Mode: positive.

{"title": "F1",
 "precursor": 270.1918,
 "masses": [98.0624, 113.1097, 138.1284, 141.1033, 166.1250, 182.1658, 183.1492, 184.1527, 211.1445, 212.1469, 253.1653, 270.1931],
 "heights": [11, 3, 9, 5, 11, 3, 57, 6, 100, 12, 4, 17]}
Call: Tentatively cyclo(L-Leu-Arg), CC(C)CC1NC(=O)C(CCCNC(=N)N)NC1=O or a related isomer (C12H23N5O2, [M+H]+). RT 3.0 min.
Annotated peaks: 138.1284 C9H16N+; 141.1033 C7H13N2O+; 183.1492 C10H19N2O+; 211.1445 C11H19N2O2+; 270.1931 precursor
Ranked candidates for C12H23N5O2 [M+H]+: 36% cyclo(L-Leu-Arg), CC(C)CC1NC(=O)C(CCCNC(=N)N)NC1=O; 8% CCC(C)C1NC(=O)C(CCCNC(=N)N)NC1=O (in silico); 56% none of these

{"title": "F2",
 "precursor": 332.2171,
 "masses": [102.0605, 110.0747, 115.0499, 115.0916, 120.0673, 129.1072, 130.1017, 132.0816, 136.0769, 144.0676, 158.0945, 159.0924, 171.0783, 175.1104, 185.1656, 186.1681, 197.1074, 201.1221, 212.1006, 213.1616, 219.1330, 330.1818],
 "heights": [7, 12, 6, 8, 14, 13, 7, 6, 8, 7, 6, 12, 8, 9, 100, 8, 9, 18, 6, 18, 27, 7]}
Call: Tentative composition C15H30N3O5+. A better scan would help confirm this. RT 3.0 min.
Annotated peaks: 115.0499 C4H7N2O2+; 132.0816 C9H10N+; 136.0769 C8H10NO+; 159.0924 C10H11N2+; 171.0783 C7H11N2O3+; 185.1656 C10H21N2O+; 213.1616 C11H21N2O2+

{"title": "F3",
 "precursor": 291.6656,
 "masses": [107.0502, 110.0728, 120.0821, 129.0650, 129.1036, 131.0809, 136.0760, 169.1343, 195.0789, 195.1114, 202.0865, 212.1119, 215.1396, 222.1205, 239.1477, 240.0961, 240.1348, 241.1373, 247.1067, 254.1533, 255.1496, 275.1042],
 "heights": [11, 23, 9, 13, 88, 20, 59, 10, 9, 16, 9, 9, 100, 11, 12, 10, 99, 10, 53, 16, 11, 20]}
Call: No confident formula. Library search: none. RT 3.0 min.

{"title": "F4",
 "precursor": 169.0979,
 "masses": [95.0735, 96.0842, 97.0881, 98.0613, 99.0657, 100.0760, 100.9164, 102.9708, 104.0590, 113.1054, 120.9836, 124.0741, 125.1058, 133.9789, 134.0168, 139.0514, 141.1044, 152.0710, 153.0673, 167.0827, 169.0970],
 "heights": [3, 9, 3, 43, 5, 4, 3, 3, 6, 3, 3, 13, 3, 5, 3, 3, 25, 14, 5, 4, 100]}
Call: Likely formula C8H12N2O2 ([M+H]+, ion C8H13N2O2+). A better scan would help confirm this. RT 3.1 min.
Annotated peaks: 98.0613 C5H8NO+; 100.0760 C5H10NO+; 139.0514 C6H7N2O2+; 152.0710 C8H10NO2+; 153.0673 C7H9N2O2+; 169.0970 precursor
Ranked candidates for C8H12N2O2 [M+H]+: 47% Cyclo(-Ala-Pro), CC1N=C(O)C2CCCN2C1=O; 8% 3-methyl-6-propan-2-ylidenepiperazine-2,5-dione, CC(C)=C1NC(=O)C(C)NC1=O; 3% CC1C(=O)NC(=O)C2CCCN12; 42% none of these

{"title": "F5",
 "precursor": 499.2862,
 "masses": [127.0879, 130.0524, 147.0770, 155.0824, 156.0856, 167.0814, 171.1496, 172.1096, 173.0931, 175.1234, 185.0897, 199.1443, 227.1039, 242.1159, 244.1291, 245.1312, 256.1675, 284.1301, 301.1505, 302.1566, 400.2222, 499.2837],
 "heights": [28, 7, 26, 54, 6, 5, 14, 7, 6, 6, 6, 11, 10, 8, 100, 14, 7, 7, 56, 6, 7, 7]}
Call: Likely formula C22H38N6O7 ([M+H]+, ion C22H39N6O7+). RT 3.1 min.
Annotated peaks: 127.0879 C6H11N2O+; 147.0770 C5H11N2O3+; 155.0824 C7H11N2O2+; 171.1496 C9H19N2O+; 172.1096 C7H14N3O2+; 173.0931 C7H13N2O3+; 175.1234 C11H15N2+; 199.1443 C10H19N2O2+; 256.1675 C12H22N3O3+; 301.1505 C12H21N4O5+; 400.2222 C17H30N5O6+
Ranked candidates for C22H38N6O7 [M+H]+: 17% CC(C)C(N)C(=O)NC(C(=O)NCC(=O)N1CCCC1C(=O)NC(CCC(N)=O)C(=O)O)C(C)C (in silico); 83% none of these

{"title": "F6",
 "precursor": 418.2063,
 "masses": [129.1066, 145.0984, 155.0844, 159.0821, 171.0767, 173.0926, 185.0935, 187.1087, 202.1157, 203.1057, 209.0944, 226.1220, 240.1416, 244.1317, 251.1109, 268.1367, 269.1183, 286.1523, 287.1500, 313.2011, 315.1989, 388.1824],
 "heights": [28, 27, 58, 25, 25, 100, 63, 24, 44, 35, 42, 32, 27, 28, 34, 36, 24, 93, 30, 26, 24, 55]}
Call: By mass alone: 173.0926 C7H13N2O3+, 171.0767 C7H11N2O3+. No confident formula. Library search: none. RT 3.1 min.

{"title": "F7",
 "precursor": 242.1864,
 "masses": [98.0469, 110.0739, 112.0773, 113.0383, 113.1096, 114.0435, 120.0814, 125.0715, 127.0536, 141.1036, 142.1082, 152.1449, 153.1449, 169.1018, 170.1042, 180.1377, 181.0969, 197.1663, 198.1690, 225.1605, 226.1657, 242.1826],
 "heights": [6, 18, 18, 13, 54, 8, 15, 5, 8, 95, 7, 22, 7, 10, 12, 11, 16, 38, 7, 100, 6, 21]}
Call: Likely formula C12H23N3O2 ([M+H]+, ion C12H24N3O2+). RT 3.1 min.
Annotated peaks: 113.0383 C9H5+; 120.0814 C8H10N+; 125.0715 C6H9N2O+; 141.1036 C7H13N2O+; 152.1449 C10H18N+; 197.1663 C11H21N2O+; 225.1605 C12H21N2O2+
Ranked candidates for C12H23N3O2 [M+H]+: 25% 3-(4-aminobutyl)-6-(2-methylpropyl)piperazine-2,5-dione, CC(C)CC1NC(=O)C(CCCCN)NC1=O; 6% 3-(4-aminobutyl)-6-[(2S)-butan-2-yl]piperazine-2,5-dione, CCC(C)C1NC(=O)C(CCCCN)NC1=O (in silico); 69% none of these

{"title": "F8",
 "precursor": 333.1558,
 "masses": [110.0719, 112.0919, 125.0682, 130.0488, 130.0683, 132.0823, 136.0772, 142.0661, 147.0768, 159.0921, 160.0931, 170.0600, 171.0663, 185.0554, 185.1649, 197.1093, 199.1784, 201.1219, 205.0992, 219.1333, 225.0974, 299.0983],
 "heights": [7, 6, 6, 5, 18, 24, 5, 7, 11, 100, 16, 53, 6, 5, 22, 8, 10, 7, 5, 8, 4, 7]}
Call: Tentatively tryptophylglutamine, NC(=O)CCC(NC(=O)C(N)Cc1c[nH]c2ccccc12)C(=O)O or a related isomer (C16H20N4O4, [M+H]+). RT 3.2 min.
Annotated peaks: 110.0719 C5H8N3+; 132.0823 C9H10N+; 136.0772 C8H10NO+; 142.0661 C10H8N+; 147.0768 C5H11N2O3+; 159.0921 C10H11N2+; 170.0600 C11H8NO+; 197.1093 C13H13N2+; 205.0992 C11H13N2O2+
Ranked candidates for C16H20N4O4 [M+H]+: 51% tryptophylglutamine, NC(=O)CCC(NC(=O)C(N)Cc1c[nH]c2ccccc12)C(=O)O; 49% none of these

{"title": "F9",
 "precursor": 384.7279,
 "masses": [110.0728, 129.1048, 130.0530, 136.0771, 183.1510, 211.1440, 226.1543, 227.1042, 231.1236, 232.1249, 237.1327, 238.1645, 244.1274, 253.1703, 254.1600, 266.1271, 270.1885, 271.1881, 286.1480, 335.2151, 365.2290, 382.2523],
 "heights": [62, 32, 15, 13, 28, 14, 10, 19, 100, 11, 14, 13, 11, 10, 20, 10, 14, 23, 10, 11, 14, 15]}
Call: By mass alone: 136.0771 C8H10NO+. No confident formula. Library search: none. RT 3.2 min.

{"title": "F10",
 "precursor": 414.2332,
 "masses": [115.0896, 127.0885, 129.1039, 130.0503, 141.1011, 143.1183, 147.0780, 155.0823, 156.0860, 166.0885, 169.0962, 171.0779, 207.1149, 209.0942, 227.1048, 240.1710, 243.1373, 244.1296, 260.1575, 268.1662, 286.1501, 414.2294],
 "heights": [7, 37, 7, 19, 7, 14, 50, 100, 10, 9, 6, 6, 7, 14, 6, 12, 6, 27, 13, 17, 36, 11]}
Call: Tentatively CC(C)CC(NC(=O)CNC(=O)C1CCCN1)C(=O)NC(CCC(N)=O)C(=O)O or a related isomer (C18H31N5O6, [M+H]+). Likely class: Polypeptides. RT 3.2 min.
Annotated peaks: 129.1039 C6H13N2O+; 130.0503 C5H8NO3+; 143.1183 C7H15N2O+; 147.0780 C5H11N2O3+; 155.0823 C7H11N2O2+; 171.0779 C7H11N2O3+; 207.1149 C11H15N2O2+; 209.0942 C10H13N2O3+; 227.1048 C10H15N2O4+; 240.1710 C12H22N3O2+; 244.1296 C10H18N3O4+; 268.1662 C13H22N3O3+
Ranked candidates for C18H31N5O6 [M+H]+: 19% CC(C)CC(NC(=O)CNC(=O)C1CCCN1)C(=O)NC(CCC(N)=O)C(=O)O; 5% CCC(C)C(NC(=O)CNC(=O)C1CCCN1)C(=O)NC(CCC(N)=O)C(=O)O (in silico); 76% none of these

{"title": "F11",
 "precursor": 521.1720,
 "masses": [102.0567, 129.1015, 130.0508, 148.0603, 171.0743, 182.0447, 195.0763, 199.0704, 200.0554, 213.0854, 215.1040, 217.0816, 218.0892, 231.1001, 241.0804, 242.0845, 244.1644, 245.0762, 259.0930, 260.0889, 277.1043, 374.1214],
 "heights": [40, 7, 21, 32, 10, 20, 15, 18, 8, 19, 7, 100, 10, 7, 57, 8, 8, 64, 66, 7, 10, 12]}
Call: Likely formula C19H28N4O13 ([M+H]+, ion C19H29N4O13+). RT 3.2 min.
Annotated peaks: 130.0508 C5H8NO3+; 148.0603 C5H10NO4+; 195.0763 C9H11N2O3+; 215.1040 C9H15N2O4+; 217.0816 C8H13N2O5+; 231.1001 C9H15N2O5+; 259.0930 C10H15N2O6+; 260.0889 C9H14N3O6+; 277.1043 C10H17N2O7+; 374.1214 C14H20N3O9+
Ranked candidates for C19H28N4O13 [M+H]+: 9% NC(CC(=O)O)C(=O)NC(CCC(=O)O)C(=O)NC(CCC(=O)O)C(=O)NC(CCC(=O)O)C(=O)O (in silico); 3% NC(CC(=O)O)C(=O)NC(CCC(=O)O)C(=O)NC(CCC(=O)NC(CCC(=O)O)C(=O)O)C(=O)O (in silico); 88% none of these

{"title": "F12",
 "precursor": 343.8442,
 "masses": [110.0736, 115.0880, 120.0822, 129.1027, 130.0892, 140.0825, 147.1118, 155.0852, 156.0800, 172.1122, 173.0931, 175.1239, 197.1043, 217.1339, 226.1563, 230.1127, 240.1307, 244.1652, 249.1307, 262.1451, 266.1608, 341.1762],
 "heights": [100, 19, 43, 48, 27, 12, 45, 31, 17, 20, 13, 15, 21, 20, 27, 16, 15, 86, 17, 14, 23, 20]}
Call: By mass alone: 120.0822 C8H10N+, 115.0880 C5H11N2O+. Commonly read as 120.0822 (phenylalanine immonium), though other structures fit. No confident formula. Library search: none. RT 3.2 min.

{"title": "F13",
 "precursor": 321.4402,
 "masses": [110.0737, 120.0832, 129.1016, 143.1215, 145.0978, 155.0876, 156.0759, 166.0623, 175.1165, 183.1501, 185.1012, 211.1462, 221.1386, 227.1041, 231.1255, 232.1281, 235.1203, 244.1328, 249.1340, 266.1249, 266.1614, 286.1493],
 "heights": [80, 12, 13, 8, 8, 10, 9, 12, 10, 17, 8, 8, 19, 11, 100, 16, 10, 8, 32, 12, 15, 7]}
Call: No confident formula. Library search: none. RT 3.3 min.

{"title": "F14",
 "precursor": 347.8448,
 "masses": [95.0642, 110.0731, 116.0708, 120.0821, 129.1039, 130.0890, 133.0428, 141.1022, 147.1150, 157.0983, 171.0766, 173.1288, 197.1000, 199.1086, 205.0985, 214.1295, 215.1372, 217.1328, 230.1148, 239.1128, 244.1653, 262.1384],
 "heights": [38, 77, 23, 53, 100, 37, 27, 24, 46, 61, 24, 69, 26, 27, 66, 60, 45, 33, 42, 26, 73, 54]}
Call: By mass alone: 129.1039 C6H13N2O+, 120.0821 C8H10N+, 116.0708 C5H10NO2+. Commonly read as 120.0821 (phenylalanine immonium), though other structures fit. No confident formula. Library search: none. RT 3.3 min.

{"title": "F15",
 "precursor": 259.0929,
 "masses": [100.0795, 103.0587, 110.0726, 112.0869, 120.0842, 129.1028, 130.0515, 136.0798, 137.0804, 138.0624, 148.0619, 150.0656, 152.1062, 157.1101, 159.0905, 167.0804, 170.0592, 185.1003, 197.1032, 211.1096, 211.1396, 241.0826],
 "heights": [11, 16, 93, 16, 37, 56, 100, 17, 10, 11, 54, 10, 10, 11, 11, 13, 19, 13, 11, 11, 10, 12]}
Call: Ion formula C10H15N2O6+; adduct and structure open. A better scan would help confirm this. RT 3.3 min.
Annotated peaks: 129.1028 C6H13N2O+; 130.0515 C5H8NO3+; 148.0619 C5H10NO4+; 170.0592 C8H10O4+•; 241.0826 C10H13N2O5+

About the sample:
Organism: Cutibacterium acnes
Mass spectrometer: maXis
Sample: strain: KPA171202; method: C18 reversed phase, ESI positive, maXis Q-TOF; material: culture supernatant XAD16 extract; medium: BHI liquid medium; treatment: monoculture; setting: anaerobic culture
Study: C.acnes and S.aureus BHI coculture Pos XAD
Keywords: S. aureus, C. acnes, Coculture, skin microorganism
